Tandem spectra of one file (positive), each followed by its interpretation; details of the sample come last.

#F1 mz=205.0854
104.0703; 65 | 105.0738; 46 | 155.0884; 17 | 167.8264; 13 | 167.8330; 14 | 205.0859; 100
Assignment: Best ion formula, uncertain: C12H13O3+. This scan alone may not settle the call. Retention time: 31.1 min.

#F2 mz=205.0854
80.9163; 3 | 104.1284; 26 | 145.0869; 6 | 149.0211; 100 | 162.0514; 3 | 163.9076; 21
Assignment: Best ion formula, uncertain: C12H13O3+. This scan alone may not settle the call. Some main peaks are unassigned, so the spectrum may be mixed. Retention time: 31.1 min.

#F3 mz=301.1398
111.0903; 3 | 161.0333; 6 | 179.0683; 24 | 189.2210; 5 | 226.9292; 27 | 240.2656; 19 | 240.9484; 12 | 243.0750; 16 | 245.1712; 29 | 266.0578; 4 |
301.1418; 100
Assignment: Best ion formula, uncertain: C16H22NaO4+. This scan alone may not settle the call. Retention time: 31.2 min.

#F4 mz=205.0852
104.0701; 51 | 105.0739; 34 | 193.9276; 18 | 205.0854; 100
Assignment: Best ion formula, uncertain: C12H13O3+. This scan alone may not settle the call. Retention time: 31.2 min.

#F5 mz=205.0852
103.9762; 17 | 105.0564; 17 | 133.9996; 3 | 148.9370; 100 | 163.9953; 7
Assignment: Best ion formula, uncertain: C12H13O3+. This scan alone may not settle the call. Some main peaks are unassigned, so the spectrum may be mixed. Retention time: 31.3 min.

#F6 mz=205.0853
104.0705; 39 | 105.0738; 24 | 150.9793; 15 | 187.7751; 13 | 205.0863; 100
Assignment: Best ion formula, uncertain: C12H13O3+. This scan alone may not settle the call. Retention time: 31.4 min.

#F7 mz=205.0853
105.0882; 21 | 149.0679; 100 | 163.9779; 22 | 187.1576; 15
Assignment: Best ion formula, uncertain: C12H13O3+. This scan alone may not settle the call. Some main peaks are unassigned, so the spectrum may be mixed. Retention time: 31.4 min.

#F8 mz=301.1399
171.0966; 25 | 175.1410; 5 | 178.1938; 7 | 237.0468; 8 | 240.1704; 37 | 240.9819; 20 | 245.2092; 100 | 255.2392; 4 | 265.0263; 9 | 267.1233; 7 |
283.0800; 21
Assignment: Best ion formula, uncertain: C16H22NaO4+. This scan alone may not settle the call. Retention time: 31.5 min.

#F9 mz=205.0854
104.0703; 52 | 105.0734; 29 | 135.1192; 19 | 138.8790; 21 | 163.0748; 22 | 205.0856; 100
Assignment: Best ion formula, uncertain: C12H13O3+. This scan alone may not settle the call. Retention time: 31.6 min.

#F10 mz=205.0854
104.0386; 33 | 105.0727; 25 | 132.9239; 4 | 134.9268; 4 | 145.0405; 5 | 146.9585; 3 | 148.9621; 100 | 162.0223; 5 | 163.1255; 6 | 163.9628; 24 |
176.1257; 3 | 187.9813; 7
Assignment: Best ion formula, uncertain: C12H13O3+. This scan alone may not settle the call. Some main peaks are unassigned, so the spectrum may be mixed. Retention time: 31.6 min.

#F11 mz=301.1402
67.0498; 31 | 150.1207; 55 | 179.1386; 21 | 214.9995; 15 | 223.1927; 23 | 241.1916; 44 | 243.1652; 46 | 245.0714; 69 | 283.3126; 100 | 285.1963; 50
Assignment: Best ion formula, uncertain: C16H22NaO4+. This scan alone may not settle the call. Retention time: 31.7 min.

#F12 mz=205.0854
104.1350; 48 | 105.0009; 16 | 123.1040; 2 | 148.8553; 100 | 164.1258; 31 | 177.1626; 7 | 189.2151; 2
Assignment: Best ion formula, uncertain: C12H13O3+. This scan alone may not settle the call. Some main peaks are unassigned, so the spectrum may be mixed. Retention time: 31.7 min.

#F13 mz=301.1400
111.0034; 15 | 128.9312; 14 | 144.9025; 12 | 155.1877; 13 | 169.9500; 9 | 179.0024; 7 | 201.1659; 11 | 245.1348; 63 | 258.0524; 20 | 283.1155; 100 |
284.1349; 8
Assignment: Best ion formula, uncertain: C16H22NaO4+. This scan alone may not settle the call. Retention time: 31.8 min.

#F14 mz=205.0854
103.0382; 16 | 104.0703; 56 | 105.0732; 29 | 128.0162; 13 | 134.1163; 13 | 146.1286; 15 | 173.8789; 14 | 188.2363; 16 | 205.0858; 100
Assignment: Best ion formula, uncertain: C12H13O3+. This scan alone may not settle the call. Retention time: 31.9 min.

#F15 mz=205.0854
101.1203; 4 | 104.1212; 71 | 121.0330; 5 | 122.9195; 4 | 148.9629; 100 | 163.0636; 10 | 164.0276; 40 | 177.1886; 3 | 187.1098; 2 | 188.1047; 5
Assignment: Ion formula C12H13O3+; adduct and structure open. This scan alone may not settle the call. Some main peaks are unassigned, so the spectrum may be mixed. Retention time: 31.9 min.

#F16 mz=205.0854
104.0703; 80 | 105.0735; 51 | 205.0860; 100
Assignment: Best ion formula, uncertain: C12H13O3+. This scan alone may not settle the call. Retention time: 32.0 min.

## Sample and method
Source: Homo sapiens
MS platform: LTQ Velos ETD
Preparation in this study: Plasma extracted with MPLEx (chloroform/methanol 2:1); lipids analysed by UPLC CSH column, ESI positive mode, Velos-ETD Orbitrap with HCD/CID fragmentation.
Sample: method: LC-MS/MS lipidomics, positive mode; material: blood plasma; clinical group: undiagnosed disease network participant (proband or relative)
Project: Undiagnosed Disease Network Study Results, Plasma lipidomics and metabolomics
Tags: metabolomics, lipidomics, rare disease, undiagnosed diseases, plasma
